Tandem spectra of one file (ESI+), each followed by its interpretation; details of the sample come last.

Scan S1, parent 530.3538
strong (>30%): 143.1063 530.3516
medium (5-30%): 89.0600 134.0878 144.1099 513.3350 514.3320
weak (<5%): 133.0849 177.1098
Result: Ion C24H52NO11+, likely [M+NH4]+ of C24H48O11; structure open. Likely class: Fatty Acyls. A better scan would help confirm this. Elutes at 4.3 min.
Peaks:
  89.0600: C4H9O2+
  143.1063: C8H15O2+
  530.3516: precursor
Candidates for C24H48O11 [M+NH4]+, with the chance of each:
  CCCCCC(=O)OCCOCCOCCOCCOCCOCCOCCOCCOCCO (0.39)
  CCC(C)CC(=O)OCCOCCOCCOCCOCCOCCOCCOCCOCCO (in silico) (0.06)
  none of these (0.55)

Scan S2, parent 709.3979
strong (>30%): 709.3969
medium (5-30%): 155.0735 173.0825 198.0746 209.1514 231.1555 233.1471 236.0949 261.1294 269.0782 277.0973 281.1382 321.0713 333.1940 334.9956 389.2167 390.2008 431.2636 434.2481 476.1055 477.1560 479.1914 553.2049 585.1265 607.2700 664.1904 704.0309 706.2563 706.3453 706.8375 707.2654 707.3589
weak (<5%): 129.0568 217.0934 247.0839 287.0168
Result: Ion formula probably C32H62NaO15+. Another ion of the same compound would help confirm this. Elutes at 4.2 min.

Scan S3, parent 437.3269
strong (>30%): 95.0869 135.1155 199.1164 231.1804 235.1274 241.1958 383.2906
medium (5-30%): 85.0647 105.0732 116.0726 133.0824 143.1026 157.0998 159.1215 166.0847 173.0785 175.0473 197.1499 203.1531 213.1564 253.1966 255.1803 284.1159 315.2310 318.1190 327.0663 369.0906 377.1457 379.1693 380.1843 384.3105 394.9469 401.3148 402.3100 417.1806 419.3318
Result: The ion is C26H45O5+. A better scan would help confirm this. Some main peaks are unassigned, so the spectrum may be mixed. Elutes at 4.3 min.

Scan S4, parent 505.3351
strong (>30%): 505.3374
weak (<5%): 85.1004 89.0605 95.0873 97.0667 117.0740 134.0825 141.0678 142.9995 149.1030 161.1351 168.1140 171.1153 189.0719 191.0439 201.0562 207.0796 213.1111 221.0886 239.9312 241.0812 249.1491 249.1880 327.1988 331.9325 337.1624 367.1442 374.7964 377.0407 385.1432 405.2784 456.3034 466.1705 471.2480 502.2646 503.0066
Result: Ion formula probably C26H49O9+. A better scan would help confirm this. Elutes at 4.3 min.

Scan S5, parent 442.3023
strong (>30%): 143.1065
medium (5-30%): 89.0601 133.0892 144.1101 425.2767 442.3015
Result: Precursor loses NH3 to 425.2767. Fragments with one fitting formula: 89.0601 C4H9O2+. Tentative formulas, best first: C20H44NO9+ 0.44. Elutes at 4.2 min.

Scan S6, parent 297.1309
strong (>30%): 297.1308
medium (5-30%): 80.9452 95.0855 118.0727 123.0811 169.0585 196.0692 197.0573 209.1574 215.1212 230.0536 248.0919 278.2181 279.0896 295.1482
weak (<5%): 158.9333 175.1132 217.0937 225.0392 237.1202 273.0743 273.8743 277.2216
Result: Ion formula probably C13H22NaO6+. A better scan would help confirm this. Elutes at 4.2 min.

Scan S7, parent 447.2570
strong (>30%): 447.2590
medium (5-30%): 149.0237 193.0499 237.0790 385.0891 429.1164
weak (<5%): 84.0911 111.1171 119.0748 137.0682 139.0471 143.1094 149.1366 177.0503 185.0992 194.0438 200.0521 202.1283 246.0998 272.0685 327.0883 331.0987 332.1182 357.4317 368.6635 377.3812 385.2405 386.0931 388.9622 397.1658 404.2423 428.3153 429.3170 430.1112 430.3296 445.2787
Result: Ion formula probably C20H40NaO9+. Another ion of the same compound would help confirm this. Elutes at 4.2 min.

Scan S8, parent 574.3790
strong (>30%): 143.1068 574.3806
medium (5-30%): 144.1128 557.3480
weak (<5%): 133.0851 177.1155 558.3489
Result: Ion formula probably C26H56NO12+. Elutes at 4.3 min.
Peaks:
  143.1068: C8H15O2+
  574.3806: precursor

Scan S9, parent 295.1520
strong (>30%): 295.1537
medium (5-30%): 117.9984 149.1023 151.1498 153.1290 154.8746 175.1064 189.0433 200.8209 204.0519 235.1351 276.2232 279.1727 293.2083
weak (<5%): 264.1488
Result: Ion formula probably C14H24NaO5+. A better scan would help confirm this. Elutes at 4.3 min.

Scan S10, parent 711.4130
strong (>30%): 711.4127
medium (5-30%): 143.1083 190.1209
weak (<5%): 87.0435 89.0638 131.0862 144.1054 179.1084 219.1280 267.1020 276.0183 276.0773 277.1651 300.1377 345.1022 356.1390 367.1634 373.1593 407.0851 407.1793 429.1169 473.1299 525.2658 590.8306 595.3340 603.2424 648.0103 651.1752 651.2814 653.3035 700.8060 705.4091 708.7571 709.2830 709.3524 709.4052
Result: Ion formula probably C32H64NaO15+. Another ion of the same compound would help confirm this. Elutes at 4.4 min.

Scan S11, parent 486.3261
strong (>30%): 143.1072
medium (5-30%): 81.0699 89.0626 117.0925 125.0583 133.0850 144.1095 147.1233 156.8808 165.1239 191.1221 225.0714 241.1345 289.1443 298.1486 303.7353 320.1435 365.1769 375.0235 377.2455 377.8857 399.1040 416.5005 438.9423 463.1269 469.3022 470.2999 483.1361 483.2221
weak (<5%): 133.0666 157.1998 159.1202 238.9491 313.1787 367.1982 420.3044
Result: Ion C22H48NO10+, likely [M+NH4]+ of C22H44O10; structure open. A better scan would help confirm this. Elutes at 4.2 min.
Peaks:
  81.0699: C6H9+
  143.1072: C8H15O2+
  469.3022: C22H45O10+ loss of NH3
Candidates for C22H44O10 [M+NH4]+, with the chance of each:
  CCCCCC(=O)OCCOCCOCCOCCOCCOCCOCCOCCO (0.32)
  none of these (0.68)

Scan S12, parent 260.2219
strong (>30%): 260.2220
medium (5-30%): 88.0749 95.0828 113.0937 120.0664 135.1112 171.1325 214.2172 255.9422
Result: Ion C14H30NO3+, likely [M+H]+ of C14H29NO3; structure open. Elutes at 4.1 min.

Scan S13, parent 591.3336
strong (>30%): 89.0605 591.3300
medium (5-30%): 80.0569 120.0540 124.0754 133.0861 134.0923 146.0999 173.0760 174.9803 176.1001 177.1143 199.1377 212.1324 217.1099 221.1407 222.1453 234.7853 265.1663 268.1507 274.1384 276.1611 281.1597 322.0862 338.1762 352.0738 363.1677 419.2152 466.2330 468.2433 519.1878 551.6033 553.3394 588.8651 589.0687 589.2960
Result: Fragments with one fitting formula: 133.0861 C6H13O3+, 89.0605 C4H9O2+. Commonly read as 133.0861 (polyethylene glycol unit), 89.0605 (polyethylene glycol unit), though other structures fit. Elutes at 4.1 min.

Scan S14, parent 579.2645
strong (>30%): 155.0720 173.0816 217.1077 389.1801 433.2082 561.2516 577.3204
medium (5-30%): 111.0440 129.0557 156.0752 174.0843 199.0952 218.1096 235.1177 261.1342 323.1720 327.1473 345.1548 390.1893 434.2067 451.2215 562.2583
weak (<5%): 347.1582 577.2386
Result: Ion formula probably C26H43O14+. Elutes at 4.1 min.
Peaks:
  111.0440: C6H7O2+
  129.0557: C6H9O3+
  173.0816: C8H13O4+
  217.1077: C10H17O5+
  235.1177: C10H19O6+
  261.1342: C12H21O6+
  323.1720: C14H27O8+
  345.1548: C16H25O8+
  389.1801: C18H29O9+ loss of C8H14O5
  433.2082: C20H33O10+ loss of C6H10O4
Candidates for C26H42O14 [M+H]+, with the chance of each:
  O=C(O)CCCCC(=O)OCCOCCOC(=O)CCCCC(=O)OCCOCCOC(=O)CCCCC(=O)O (in silico) (0.18)
  none of these (0.82)

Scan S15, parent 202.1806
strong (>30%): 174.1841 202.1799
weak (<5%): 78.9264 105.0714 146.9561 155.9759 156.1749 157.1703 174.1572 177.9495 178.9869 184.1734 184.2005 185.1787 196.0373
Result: The ion is C11H24NO2+. A better scan would help confirm this. Elutes at 4.3 min.

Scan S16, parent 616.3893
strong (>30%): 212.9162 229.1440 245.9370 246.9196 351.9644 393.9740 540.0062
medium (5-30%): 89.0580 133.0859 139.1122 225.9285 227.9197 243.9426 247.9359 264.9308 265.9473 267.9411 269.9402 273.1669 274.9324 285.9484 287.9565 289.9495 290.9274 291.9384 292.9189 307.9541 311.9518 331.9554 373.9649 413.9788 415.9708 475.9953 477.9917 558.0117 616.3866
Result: Ion formula probably C28H58NO13+. A better scan would help confirm this. Some main peaks are unassigned, so the spectrum may be mixed. Elutes at 4.1 min.

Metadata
Organism: Homo sapiens
Acquired on: maXis
Study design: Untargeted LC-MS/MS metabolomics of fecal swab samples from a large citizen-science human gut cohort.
Material: feces
Extract: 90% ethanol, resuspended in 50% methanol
Project: AmericanGut3K dataset
Accession: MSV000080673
